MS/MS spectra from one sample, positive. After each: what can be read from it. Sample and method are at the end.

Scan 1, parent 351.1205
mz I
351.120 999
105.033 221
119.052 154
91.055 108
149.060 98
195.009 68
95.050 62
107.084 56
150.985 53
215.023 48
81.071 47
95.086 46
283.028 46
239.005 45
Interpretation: The ion is C21H19O5+. A better scan would help confirm this. Elutes at 6.4 min.
Peak assignments: 81.071 C6H9+; 91.055 C7H7+; 95.050 C6H7O+; 95.086 C7H11+; 105.033 C7H5O+; 107.084 C8H11+; 149.060 C9H9O2+; 351.120 C21H19O5+ (precursor)

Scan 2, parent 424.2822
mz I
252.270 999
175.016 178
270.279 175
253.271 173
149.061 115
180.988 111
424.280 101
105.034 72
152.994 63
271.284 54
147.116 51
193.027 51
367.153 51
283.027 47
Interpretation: Ion formula probably C20H43NO6P+. Elutes at 6.4 min.
Peak assignments: 105.034 C7H5O+; 147.116 C11H15+; 149.061 C9H9O2+; 152.994 C3H6O5P+; 252.270 C17H34N+; 270.279 C17H36NO+; 424.280 C20H43NO6P+ (precursor)

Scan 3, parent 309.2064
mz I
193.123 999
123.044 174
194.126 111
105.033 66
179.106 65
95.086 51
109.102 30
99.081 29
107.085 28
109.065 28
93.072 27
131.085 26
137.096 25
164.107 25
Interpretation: Ion C18H29O4+, likely [M+H]+ of C18H28O4; structure open. Elutes at 6.4 min.
Peak assignments: 95.086 C7H11+; 105.033 C7H5O+; 123.044 C7H7O2+; 179.106 C11H15O2+; 193.123 C12H17O2+

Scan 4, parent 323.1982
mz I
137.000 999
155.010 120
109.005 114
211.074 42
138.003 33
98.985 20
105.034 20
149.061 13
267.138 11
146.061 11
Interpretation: Likely butyl 3-dibutoxyphosphorylpropanoate, CCCCOC(=O)CCP(=O)(OCCCC)OCCCC (C15H31O5P, [M+H]+). Elutes at 6.5 min.
Candidates for C15H31O5P [M+H]+, with the chance of each: butyl 3-dibutoxyphosphorylpropanoate, CCCCOC(=O)CCP(=O)(OCCCC)OCCCC, p=0.72; not listed, p=0.28
Peak assignments: 109.005 C2H6O3P+; 137.000 C3H6O4P+; 155.010 C3H8O5P+; 211.074 C7H16O5P+

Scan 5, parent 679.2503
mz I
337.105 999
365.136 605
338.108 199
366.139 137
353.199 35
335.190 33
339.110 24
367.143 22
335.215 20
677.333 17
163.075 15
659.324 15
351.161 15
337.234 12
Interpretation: Ion C38H40NaO10+, likely [2M+Na]+ of C19H20O5; structure open. Another ion of the same compound would help confirm this. Elutes at 6.6 min.

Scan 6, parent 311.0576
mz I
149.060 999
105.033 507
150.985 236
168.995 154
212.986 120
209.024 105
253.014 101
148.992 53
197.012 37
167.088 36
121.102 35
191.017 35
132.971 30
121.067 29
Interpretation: Tentative formulas, best first: C14H15O6S+ (score 0.22, explains 89%). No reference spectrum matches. Elutes at 6.6 min.

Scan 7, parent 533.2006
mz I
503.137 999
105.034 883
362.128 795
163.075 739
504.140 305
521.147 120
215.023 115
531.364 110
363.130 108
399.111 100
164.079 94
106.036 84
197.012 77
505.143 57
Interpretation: Ion formula probably C26H26FN8O4+. The call may need more than this one scan. Elutes at 6.6 min.
Candidates for C26H25FN8O4 [M+H]+, with the chance of each: C#CCN(Cc1cc2c(=O)[nH]c(C)nc2cc1C)c1ccc(C(=O)NC(CCc2nn[nH]n2)C(=O)O)c(F)c1, p=0.57; not listed, p=0.43

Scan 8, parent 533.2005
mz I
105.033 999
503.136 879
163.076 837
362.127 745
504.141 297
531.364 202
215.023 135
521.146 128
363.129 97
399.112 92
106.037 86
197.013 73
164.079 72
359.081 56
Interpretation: [M+H]+ of C26H25FN8O4; best candidate, uncertain: C#CCN(Cc1cc2c(=O)[nH]c(C)nc2cc1C)c1ccc(C(=O)NC(CCc2nn[nH]n2)C(=O)O)c(F)c1. The call may need more than this one scan. Elutes at 6.6 min.
Candidates for C26H25FN8O4 [M+H]+, with the chance of each: C#CCN(Cc1cc2c(=O)[nH]c(C)nc2cc1C)c1ccc(C(=O)NC(CCc2nn[nH]n2)C(=O)O)c(F)c1, p=0.50; not listed, p=0.50

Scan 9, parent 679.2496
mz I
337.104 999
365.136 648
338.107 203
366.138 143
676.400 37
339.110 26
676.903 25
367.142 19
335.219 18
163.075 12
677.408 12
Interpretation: Tentative formulas, best first: C29H43O18+ (score 0.09, explains 87%). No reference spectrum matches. Elutes at 6.7 min.

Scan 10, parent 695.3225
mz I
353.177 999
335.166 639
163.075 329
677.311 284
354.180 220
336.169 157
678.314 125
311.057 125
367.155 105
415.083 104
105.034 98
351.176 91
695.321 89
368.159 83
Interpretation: Losses from the precursor: H2O to 677.311. Tentative formulas, best first: C42H47O9+ (score 0.69, explains 97%); C43H43N4O5+ (score 0.12, explains 100%); C32H56O12PS+ (score 0.11, explains 100%). The first would be C42H46O9 as [M+H]+. Under C42H47O9+: assigned ions: 677.311 C42H45O8+, 415.083 C24H15O7+, 367.155 C22H23O5+, 353.177 C22H25O4+, 351.176 C26H23O+, 335.166 C22H23O3+, 311.057 C17H11O6+, 163.075 C10H11O2+, 105.034 C7H5O+. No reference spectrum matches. Elutes at 6.7 min.

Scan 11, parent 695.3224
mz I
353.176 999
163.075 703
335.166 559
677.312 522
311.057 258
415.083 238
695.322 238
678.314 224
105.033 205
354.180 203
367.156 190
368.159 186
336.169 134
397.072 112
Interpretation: Losses from the precursor: H2O to 677.312. Tentative formulas, best first: C42H47O9+ (score 0.76, explains 94%); C43H43N4O5+ (score 0.13, explains 97%). The first would be C42H46O9 as [M+H]+. Under C42H47O9+: assigned ions: 677.312 C42H45O8+, 415.083 C24H15O7+, 397.072 C24H13O6+, 367.156 C22H23O5+, 353.176 C22H25O4+, 335.166 C22H23O3+, 311.057 C17H11O6+, 163.075 C10H11O2+, 105.033 C7H5O+. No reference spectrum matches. Elutes at 6.8 min.

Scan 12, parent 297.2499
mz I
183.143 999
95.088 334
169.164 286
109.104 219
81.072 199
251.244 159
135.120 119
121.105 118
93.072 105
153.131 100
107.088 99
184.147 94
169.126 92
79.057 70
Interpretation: Losses from the precursor: CH2O2 to 251.244. Fragments with one fitting formula: 93.072 C7H9+. Formula: undetermined. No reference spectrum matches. Elutes at 7.1 min.

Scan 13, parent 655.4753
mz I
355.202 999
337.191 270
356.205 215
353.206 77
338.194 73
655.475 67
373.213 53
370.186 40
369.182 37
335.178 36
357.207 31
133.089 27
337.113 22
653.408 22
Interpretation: Formula: undetermined. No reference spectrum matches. Elutes at 7.2 min.

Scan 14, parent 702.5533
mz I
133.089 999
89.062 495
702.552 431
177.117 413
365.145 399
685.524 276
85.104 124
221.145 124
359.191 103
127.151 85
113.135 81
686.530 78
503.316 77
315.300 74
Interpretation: Losses from the precursor: NH3 to 685.524. Formula: undetermined. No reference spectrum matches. Elutes at 7.3 min.

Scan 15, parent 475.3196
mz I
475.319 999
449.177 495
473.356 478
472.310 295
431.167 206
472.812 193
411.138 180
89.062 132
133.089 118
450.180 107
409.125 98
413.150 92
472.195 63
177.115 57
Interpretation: Ion formula probably C27H43N2O5+. The call may need more than this one scan. Some main peaks are unassigned, so the spectrum may be mixed. Elutes at 7.3 min.

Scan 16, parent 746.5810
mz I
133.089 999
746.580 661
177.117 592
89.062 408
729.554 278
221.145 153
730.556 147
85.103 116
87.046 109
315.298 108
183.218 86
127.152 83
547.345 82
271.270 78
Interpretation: Losses from the precursor: NH3 to 729.554. Fragments with one fitting formula: 87.046 C4H7O2+, 85.103 C6H13+. Formula: undetermined. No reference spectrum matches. Elutes at 7.3 min.

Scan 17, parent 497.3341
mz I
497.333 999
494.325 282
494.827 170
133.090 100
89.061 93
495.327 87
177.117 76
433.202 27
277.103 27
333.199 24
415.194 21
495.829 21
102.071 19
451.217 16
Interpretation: Fragments with one fitting formula: 89.061 C4H9O2+. Formula: undetermined. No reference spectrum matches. Elutes at 7.3 min.

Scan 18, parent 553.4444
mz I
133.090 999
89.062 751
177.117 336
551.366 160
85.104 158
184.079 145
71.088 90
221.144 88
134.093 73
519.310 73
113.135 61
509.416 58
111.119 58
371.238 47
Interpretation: Ion formula probably C28H61N2O8+. Another ion of the same compound would help confirm this. Some main peaks are unassigned, so the spectrum may be mixed. Elutes at 7.3 min.

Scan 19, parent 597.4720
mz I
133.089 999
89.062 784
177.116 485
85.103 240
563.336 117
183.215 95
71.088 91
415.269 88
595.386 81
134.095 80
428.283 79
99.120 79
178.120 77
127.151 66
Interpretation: Fragments with one fitting formula: 85.103 C6H13+. Formula: undetermined. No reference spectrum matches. Elutes at 7.4 min.

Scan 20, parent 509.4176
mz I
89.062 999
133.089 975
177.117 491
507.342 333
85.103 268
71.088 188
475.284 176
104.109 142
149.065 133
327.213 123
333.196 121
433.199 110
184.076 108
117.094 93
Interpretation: Fragments with one fitting formula: 104.109 C5H14NO+, 85.103 C6H13+. Formula: undetermined. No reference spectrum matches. Elutes at 7.4 min.

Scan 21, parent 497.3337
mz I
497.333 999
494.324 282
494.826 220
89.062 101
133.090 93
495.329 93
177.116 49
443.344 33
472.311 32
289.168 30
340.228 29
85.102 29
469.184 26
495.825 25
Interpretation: Fragments with one fitting formula: 85.102 C6H13+. Formula: undetermined. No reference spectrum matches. Elutes at 7.4 min.

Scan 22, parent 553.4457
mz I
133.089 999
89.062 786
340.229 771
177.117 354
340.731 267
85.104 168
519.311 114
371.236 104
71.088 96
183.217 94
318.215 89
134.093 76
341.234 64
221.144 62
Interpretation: Ion formula probably C28H61N2O8+. Another ion of the same compound would help confirm this. Some main peaks are unassigned, so the spectrum may be mixed. Elutes at 7.5 min.

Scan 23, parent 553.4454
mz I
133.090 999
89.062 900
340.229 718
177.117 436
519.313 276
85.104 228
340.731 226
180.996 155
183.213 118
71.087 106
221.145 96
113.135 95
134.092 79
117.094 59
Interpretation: Ion formula probably C28H61N2O8+. Another ion of the same compound would help confirm this. Some main peaks are unassigned, so the spectrum may be mixed. Elutes at 7.5 min.

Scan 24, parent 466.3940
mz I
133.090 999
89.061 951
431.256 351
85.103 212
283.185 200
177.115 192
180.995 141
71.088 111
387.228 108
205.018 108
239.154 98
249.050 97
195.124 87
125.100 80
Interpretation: Fragments with one fitting formula: 89.061 C4H9O2+. Formula: undetermined. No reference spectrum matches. Elutes at 7.6 min.

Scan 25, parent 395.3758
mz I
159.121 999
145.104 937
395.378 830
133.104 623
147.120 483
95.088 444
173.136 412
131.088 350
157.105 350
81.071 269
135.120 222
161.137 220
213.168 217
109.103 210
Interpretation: Fragments with one fitting formula: 81.071 C6H9+. Formula: undetermined. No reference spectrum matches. Elutes at 7.8 min.

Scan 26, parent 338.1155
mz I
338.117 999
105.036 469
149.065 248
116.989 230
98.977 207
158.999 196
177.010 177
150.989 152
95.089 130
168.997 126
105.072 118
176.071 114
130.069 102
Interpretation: Tentative formulas, best first: C15H20N3O4S+ (score 0.10, explains 93%). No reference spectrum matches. Elutes at 7.8 min.

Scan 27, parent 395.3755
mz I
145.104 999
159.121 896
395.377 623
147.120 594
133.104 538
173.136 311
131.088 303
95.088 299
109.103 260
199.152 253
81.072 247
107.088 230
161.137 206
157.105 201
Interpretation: Formula: undetermined. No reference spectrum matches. Elutes at 7.9 min.

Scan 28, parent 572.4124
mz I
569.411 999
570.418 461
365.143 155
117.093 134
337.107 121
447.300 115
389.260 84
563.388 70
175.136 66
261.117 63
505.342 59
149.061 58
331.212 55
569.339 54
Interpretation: Ion formula probably C31H58NO8+. The call may need more than this one scan. Some main peaks are unassigned, so the spectrum may be mixed. Elutes at 8.2 min.

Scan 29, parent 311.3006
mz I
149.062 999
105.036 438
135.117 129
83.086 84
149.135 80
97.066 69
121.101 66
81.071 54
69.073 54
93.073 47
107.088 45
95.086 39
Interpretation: Fragments with one fitting formula: 83.086 C6H11+, 81.071 C6H9+. Formula: undetermined. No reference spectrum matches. Elutes at 8.5 min.

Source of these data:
Source: Homo sapiens
MS platform: maXis
Preparation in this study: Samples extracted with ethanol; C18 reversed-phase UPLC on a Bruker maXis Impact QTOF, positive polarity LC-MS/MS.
Study design: Untargeted metabolomics of late preterm infants sampled at three body sites: skin, oral cavity and stool. The design compares the metabolite profiles of the body sites, with solvent and swab blanks and standard mixes as controls.
Sample metadata: material: feces; method: C18 RP-UPLC maXis Impact positive mode; clinical group: healthy late preterm infant
